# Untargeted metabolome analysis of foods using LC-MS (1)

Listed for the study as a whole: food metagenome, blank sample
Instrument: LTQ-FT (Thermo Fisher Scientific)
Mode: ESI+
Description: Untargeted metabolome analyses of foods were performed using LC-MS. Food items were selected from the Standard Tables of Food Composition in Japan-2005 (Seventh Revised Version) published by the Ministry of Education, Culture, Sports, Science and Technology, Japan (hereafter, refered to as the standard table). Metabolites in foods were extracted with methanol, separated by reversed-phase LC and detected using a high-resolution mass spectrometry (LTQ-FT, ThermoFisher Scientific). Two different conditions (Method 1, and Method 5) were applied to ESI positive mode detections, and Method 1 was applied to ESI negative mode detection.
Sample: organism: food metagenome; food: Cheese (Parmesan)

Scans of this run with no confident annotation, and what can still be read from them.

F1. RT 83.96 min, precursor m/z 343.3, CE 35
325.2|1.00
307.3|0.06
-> Best ion formula, uncertain: C20H39O2S+. This spectrum alone may not be enough to confirm it.

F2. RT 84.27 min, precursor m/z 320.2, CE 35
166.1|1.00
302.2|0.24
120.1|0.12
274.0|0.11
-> Best ion formula, uncertain: C19H30NO3+. This spectrum alone may not be enough to confirm it.

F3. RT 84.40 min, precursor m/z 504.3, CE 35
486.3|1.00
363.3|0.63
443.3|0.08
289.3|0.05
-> Best ion formula, uncertain: C25H47NO7P+. This spectrum alone may not be enough to confirm it.

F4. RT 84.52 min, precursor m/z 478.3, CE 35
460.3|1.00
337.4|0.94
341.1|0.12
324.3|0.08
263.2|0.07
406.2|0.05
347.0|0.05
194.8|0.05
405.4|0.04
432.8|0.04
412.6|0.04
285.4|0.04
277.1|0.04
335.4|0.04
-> Best ion formula, uncertain: C23H45NO7P+. This spectrum alone may not be enough to confirm it.

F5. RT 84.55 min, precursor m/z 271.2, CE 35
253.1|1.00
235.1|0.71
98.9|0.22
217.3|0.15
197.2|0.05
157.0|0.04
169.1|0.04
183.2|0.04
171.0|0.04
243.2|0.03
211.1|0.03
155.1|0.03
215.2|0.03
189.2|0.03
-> Best ion formula, uncertain: C16H31O3+. This spectrum alone may not be enough to confirm it.

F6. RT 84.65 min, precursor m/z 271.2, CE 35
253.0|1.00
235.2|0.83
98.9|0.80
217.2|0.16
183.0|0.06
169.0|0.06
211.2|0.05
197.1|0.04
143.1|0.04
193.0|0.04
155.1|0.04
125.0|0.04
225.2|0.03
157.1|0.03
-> Best ion formula, uncertain: C15H27O4+. This spectrum alone may not be enough to confirm it. The spectrum may be mixed.

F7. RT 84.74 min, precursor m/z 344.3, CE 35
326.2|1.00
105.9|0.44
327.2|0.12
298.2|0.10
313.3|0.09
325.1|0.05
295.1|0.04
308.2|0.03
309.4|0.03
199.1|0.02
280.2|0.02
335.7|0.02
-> Best ion formula, uncertain: C19H38NO4+. This spectrum alone may not be enough to confirm it.

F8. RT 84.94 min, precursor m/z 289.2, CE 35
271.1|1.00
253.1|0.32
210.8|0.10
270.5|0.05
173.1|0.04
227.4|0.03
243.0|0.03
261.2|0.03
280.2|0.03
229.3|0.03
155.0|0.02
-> Best ion formula, uncertain: C16H33O4+. This spectrum alone may not be enough to confirm it. The spectrum may be mixed.

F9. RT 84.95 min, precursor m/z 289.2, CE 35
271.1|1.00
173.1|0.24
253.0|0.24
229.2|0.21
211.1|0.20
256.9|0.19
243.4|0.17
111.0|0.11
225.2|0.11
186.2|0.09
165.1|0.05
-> Best ion formula, uncertain: C15H29O5+. This spectrum alone may not be enough to confirm it. The spectrum may be mixed.

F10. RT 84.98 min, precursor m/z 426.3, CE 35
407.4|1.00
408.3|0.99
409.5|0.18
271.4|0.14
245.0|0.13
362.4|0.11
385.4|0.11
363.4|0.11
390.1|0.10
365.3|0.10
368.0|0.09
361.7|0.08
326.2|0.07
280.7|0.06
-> Best ion formula, uncertain: C23H40NO6+. This spectrum alone may not be enough to confirm it.

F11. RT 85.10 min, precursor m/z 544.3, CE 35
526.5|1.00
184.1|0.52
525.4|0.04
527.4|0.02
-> Best ion formula, uncertain: C28H51NO7P+. This spectrum alone may not be enough to confirm it.

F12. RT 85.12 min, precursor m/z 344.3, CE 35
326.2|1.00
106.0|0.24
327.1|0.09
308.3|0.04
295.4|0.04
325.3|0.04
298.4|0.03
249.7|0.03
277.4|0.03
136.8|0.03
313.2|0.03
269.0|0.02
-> Best ion formula, uncertain: C19H38NO4+. This spectrum alone may not be enough to confirm it.

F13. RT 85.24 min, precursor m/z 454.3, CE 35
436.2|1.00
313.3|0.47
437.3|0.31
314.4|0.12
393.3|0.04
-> Best ion formula, uncertain: C21H45NO7P+. This spectrum alone may not be enough to confirm it.

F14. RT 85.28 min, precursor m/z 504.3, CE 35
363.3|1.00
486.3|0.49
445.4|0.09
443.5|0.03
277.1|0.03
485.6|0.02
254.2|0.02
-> Best ion formula, uncertain: C25H47NO7P+. This spectrum alone may not be enough to confirm it. Confidence 0.82.

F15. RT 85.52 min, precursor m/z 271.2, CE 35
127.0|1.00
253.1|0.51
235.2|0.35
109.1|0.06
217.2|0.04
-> Best ion formula, uncertain: C15H27O4+. This spectrum alone may not be enough to confirm it.

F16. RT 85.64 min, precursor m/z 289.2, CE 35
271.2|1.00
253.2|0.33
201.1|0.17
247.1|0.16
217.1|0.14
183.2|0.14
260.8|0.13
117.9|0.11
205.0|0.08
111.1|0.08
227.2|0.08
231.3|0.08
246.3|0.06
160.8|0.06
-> Best ion formula, uncertain: C15H29O5+. This spectrum alone may not be enough to confirm it.

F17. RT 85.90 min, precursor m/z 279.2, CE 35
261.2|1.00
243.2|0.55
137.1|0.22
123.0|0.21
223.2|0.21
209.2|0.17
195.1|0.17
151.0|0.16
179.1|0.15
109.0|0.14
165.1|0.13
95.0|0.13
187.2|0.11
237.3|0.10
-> Best ion formula, uncertain: C18H31O2+. This spectrum alone may not be enough to confirm it.

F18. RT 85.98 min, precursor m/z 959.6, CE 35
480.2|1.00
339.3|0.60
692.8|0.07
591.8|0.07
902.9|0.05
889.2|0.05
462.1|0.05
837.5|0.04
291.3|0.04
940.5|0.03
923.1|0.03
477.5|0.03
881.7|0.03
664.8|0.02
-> Best ion formula, uncertain: C46H93N2O14P2+. This ion alone may not settle the call.

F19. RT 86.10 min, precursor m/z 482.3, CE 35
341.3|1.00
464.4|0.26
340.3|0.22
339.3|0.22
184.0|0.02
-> Best ion formula, uncertain: C23H47NO7P+. The selected precursor is its M+2 isotope peak. Confidence 0.50. The spectrum may be mixed.

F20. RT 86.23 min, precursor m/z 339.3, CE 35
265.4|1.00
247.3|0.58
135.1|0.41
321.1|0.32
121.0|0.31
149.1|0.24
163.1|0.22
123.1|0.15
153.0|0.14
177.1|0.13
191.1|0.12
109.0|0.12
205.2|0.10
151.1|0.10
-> Best ion formula, uncertain: C21H39O3+. This spectrum alone may not be enough to confirm it.

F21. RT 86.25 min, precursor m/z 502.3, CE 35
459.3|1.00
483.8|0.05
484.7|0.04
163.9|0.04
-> Best ion formula, uncertain: C23H46NNaO7P+. This ion alone may not settle the call.

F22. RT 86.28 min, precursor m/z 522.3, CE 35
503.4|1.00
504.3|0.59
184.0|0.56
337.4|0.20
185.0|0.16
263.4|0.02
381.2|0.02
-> Best ion formula, uncertain: C24H45NO9P+. This spectrum alone may not be enough to confirm it. The spectrum may be mixed.

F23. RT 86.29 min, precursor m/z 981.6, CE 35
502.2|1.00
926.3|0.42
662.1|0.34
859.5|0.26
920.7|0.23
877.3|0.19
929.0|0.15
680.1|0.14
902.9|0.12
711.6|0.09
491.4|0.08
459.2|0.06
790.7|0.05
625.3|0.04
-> Best ion formula, uncertain: C46H92N2NaO14P2+. This ion alone may not settle the call.

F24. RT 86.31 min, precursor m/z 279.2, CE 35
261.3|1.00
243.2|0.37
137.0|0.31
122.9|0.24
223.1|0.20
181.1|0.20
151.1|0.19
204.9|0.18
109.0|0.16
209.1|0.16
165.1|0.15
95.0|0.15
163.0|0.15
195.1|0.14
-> Best ion formula, uncertain: C18H31O2+. This spectrum alone may not be enough to confirm it.

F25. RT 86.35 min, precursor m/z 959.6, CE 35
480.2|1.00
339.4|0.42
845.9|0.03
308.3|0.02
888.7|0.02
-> A weak lead: LPE 18:1, C23H46NO7P, [2M+H]+. This ion alone may not settle the call. Confidence 0.59.

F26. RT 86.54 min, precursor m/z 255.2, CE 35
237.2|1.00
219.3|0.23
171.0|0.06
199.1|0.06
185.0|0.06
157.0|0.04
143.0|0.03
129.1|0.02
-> Best ion formula, uncertain: C16H31O2+. This spectrum alone may not be enough to confirm it.

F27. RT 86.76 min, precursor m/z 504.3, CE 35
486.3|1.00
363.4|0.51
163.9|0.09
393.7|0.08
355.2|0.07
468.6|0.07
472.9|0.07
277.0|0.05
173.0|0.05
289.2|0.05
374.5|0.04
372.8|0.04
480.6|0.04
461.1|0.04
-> Best ion formula, uncertain: C25H47NO7P+. This spectrum alone may not be enough to confirm it.

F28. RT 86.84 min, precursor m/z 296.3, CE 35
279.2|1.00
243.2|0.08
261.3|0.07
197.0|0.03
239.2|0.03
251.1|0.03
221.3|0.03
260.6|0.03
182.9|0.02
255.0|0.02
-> Best ion formula, uncertain: C18H34NO2+. This spectrum alone may not be enough to confirm it.

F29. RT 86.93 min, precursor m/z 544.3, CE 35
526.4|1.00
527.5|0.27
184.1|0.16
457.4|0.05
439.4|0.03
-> Best ion formula, uncertain: C28H51NO7P+. This spectrum alone may not be enough to confirm it.
